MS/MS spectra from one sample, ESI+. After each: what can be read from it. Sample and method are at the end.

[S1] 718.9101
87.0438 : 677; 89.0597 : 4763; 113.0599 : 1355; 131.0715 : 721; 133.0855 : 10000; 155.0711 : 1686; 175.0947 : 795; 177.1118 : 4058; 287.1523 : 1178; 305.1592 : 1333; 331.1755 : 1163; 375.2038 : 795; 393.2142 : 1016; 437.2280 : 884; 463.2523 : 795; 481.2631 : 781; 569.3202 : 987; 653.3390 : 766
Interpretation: Fragments with one fitting formula: 155.0711 C8H11O3+, 113.0599 C6H9O2+, 89.0597 C4H9O2+, 87.0438 C4H7O2+. No confident formula. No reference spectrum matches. RT = 4.0 min

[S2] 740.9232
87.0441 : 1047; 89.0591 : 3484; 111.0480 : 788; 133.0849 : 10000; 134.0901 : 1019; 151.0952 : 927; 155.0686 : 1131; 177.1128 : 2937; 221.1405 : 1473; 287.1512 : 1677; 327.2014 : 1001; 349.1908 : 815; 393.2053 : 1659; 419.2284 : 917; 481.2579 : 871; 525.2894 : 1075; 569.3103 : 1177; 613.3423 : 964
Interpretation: Fragments with one fitting formula: 89.0591 C4H9O2+, 87.0441 C4H7O2+. No confident formula. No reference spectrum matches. RT = 4.0 min

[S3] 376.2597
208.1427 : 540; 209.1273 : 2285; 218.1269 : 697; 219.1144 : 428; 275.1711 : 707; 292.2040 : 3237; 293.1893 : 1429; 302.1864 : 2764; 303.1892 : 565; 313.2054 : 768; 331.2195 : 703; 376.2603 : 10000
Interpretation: Composition C21H34N3O3+; not identified further. RT = 5.6 min

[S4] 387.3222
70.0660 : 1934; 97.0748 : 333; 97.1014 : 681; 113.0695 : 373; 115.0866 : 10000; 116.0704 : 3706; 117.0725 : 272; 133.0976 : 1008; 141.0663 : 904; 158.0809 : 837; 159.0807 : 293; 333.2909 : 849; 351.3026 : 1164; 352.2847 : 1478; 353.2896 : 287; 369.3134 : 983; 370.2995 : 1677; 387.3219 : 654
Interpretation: Precursor loses H2O + NH3 to 352.2847. Fragments: 352.2847 C21H38NO3+, 351.3026 C21H39N2O2+, 141.0663 C6H9N2O2+, 116.0704 C5H10NO2+, 115.0866 C5H11N2O+, 70.0660 C4H8N+. [M+H]+ of C21H42N2O4; a weak lead is 3-hydroxyhexadecanoyl ornithine, CCCCCCCCCCCCCC(O)CC(=O)NC(CCCN)C(=O)O or something close to it. Likely class: Carboxylic acids and derivatives. RT = 5.8 min.
Chance of each structure for C21H42N2O4 [M+H]+: 3-hydroxyhexadecanoyl ornithine, CCCCCCCCCCCCCC(O)CC(=O)NC(CCCN)C(=O)O 54%; not listed 46%

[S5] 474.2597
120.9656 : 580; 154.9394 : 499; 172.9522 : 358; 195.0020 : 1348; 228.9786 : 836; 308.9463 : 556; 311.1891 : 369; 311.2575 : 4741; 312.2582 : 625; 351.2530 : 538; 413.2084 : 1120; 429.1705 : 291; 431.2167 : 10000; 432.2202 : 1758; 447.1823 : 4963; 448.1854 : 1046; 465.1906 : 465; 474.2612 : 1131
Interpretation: A weak lead: LPE 16:1, C21H42NO7P, [M+Na]+. RT = 6.1 min

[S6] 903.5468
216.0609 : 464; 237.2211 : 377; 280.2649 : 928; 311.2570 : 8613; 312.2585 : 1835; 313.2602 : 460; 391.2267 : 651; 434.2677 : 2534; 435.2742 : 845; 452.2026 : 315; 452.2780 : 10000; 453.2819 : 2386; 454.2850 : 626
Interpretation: Best ion formula, uncertain: C42H85N2O14P2+. RT = 6.1 min

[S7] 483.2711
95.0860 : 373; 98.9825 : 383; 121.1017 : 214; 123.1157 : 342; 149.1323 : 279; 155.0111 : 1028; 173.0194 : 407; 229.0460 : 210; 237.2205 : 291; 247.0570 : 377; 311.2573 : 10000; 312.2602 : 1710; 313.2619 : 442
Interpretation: A weak lead: LPG 16:1, C22H43O9P, [M+H]+. RT = 6.2 min

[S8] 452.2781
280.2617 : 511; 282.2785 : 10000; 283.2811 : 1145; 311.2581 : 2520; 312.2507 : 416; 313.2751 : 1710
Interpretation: Precursor loses C2H8NO4P to 311.2581. Likely the lipid LPE 16:1 (C21H42NO7P, [M+H]+). This scan alone may not settle the call. RT = 6.3 min

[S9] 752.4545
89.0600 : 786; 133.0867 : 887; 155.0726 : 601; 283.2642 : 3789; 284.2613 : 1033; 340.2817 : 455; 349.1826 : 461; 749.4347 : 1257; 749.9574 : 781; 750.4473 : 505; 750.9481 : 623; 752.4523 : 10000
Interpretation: Fragments with one fitting formula: 89.0600 C4H9O2+. No confident formula. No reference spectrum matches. RT = 7.3 min

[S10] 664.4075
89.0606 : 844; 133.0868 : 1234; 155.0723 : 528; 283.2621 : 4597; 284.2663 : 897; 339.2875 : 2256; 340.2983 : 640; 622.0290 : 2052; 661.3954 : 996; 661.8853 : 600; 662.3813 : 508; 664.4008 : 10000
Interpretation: Precursor loses C12H20O10 to 340.2983. Fragments with one fitting formula: 89.0606 C4H9O2+. No confident formula. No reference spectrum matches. RT = 7.4 min

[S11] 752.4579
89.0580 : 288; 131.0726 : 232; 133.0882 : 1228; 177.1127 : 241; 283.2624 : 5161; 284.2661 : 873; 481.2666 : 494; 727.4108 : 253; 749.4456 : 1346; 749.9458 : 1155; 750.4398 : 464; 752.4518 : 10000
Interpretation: Ranked ion formulas (unconfirmed): C40H66NO12+, score 0.11. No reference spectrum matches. RT = 7.4 min

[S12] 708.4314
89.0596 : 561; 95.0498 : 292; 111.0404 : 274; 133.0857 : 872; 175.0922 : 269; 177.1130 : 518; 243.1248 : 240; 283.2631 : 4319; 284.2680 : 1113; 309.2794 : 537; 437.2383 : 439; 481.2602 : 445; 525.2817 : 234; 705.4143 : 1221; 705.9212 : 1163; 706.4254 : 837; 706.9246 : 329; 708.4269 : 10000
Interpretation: Fragments with one fitting formula: 95.0498 C6H7O+, 89.0596 C4H9O2+. No confident formula. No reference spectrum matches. RT = 7.4 min

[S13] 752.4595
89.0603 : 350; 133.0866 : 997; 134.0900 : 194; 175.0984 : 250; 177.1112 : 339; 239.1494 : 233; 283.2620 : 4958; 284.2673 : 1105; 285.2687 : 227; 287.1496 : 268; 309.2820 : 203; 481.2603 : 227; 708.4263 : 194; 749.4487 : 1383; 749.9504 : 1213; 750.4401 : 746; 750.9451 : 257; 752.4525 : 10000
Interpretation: Fragments with one fitting formula: 89.0603 C4H9O2+. No confident formula. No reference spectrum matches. RT = 7.4 min

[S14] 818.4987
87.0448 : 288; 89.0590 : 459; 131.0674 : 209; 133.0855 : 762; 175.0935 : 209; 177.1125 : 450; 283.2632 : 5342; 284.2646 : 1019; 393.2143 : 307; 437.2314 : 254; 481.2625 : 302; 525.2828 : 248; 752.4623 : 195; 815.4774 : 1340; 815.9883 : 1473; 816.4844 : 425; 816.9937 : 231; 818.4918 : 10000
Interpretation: Fragments with one fitting formula: 89.0590 C4H9O2+, 87.0448 C4H7O2+. No confident formula. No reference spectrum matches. RT = 7.5 min

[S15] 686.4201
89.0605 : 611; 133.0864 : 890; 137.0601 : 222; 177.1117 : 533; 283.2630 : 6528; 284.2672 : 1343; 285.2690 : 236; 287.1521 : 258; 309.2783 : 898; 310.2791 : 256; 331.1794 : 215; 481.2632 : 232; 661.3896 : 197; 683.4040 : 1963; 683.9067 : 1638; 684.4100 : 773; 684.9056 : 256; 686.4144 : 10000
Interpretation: Fragments with one fitting formula: 89.0605 C4H9O2+. No confident formula. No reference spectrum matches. RT = 7.5 min

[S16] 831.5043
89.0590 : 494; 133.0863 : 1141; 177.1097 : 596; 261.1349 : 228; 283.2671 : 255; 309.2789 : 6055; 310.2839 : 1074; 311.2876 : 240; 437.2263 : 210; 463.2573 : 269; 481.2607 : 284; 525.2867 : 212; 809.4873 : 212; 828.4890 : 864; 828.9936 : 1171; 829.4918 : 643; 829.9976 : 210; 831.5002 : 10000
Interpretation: Fragments with one fitting formula: 89.0590 C4H9O2+. No confident formula. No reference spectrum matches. RT = 7.7 min

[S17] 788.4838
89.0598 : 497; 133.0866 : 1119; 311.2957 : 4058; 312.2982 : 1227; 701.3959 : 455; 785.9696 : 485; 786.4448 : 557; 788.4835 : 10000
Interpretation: Fragments with one fitting formula: 89.0598 C4H9O2+. No confident formula. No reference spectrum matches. RT = 7.9 min

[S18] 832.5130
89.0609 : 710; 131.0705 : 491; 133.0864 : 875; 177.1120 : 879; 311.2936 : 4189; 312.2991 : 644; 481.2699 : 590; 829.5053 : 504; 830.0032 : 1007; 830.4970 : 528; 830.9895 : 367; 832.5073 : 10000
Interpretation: Fragments with one fitting formula: 131.0705 C6H11O3+. No confident formula. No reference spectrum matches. RT = 8.0 min

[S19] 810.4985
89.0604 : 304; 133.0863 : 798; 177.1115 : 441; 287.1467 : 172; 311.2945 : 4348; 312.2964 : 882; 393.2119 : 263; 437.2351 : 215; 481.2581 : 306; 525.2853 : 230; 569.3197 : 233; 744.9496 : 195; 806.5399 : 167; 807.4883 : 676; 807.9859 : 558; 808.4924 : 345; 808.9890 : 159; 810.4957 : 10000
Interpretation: Fragments with one fitting formula: 89.0604 C4H9O2+. No confident formula. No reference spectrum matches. RT = 8.0 min

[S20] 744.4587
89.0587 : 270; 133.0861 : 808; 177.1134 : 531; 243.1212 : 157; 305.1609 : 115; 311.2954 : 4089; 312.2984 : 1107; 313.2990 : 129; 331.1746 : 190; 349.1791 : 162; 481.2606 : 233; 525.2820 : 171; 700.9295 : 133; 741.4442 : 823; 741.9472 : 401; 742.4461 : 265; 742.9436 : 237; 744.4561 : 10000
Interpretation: Fragments with one fitting formula: 89.0587 C4H9O2+. No confident formula. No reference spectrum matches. RT = 8.1 min

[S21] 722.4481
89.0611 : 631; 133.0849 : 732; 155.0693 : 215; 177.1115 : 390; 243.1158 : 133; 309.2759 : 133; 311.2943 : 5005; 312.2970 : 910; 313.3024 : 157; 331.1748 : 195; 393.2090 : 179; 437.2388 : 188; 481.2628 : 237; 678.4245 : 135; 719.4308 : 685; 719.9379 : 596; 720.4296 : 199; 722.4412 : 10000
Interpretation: Ranked ion formulas (unconfirmed): C39H64NO11+, score 0.24. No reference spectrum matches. RT = 8.1 min

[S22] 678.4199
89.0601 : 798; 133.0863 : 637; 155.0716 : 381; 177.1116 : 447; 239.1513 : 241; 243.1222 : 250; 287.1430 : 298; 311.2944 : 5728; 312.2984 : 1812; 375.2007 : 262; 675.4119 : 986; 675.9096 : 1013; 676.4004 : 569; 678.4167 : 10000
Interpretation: Fragments with one fitting formula: 89.0601 C4H9O2+. No confident formula. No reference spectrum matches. RT = 8.1 min

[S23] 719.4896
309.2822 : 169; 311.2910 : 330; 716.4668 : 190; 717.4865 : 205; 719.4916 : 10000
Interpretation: Best ion formula, uncertain: C36H72NaO12+. This ion alone may not settle the call. RT = 8.3 min

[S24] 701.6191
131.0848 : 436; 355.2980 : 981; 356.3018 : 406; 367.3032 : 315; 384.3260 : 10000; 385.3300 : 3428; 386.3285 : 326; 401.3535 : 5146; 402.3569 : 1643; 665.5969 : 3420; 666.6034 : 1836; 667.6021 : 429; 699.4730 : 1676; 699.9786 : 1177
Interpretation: Precursor loses 2 H2O to 665.5969. Best ion formula, uncertain: C44H81N2O4+. Likely class: Fatty Acyls. RT = 9.1 min.
Chance of each structure for C44H80N2O4 [M+H]+: CCCCCCC(O)CCCCCCCCCCC(=O)NCc1cccc(CNC(=O)CCCCCCCCCCC(O)CCCCCC)c1 28%; CCCCCCC(O)CCCCCCCCCCC(=O)NCc1ccc(CNC(=O)CCCCCCCCCCC(O)CCCCCC)cc1 17%; CCCCCCCC(O)CCCCCCCCCC(=O)NCc1cccc(CNC(=O)CCCCCCCCCC(O)CCCCCCC)c1 3%; not listed 52%

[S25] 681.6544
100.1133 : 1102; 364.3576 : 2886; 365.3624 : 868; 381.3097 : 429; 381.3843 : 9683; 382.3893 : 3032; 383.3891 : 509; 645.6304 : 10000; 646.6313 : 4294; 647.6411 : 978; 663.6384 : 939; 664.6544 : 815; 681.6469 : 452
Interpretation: Precursor loses 2 H2O to 645.6304. [M+H]+ of C42H84N2O4; a weak lead is CCCCCCC(O)CCCCCCCCCCC(=O)NCCCCCCNC(=O)CCCCCCCCCCC(O)CCCCCC or something close to it. Likely class: Fatty Acyls. RT = 9.1 min.
Chance of each structure for C42H84N2O4 [M+H]+: CCCCCCC(O)CCCCCCCCCCC(=O)NCCCCCCNC(=O)CCCCCCCCCCC(O)CCCCCC 51%; CCCCCCCCC(O)CCCCCCCCC(=O)NCCCCCCNC(=O)CCCCCCCCC(O)CCCCCCCC 4%; not listed 45%

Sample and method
Sample origin: Leptospira
Acquired on: maXis
Study design: Three Leptospira strains were grown in two media, a minimal medium and a medium with vitamin B12, to compare their metabolite profiles. Blanks and standard mixes were run alongside the cultures.
This injection: medium: minimal medium; method: C18 LC-MS/MS positive mode, maXis; strain: Manilae
Project: Leptospira-media-test
Keywords: Leptospira media
Repository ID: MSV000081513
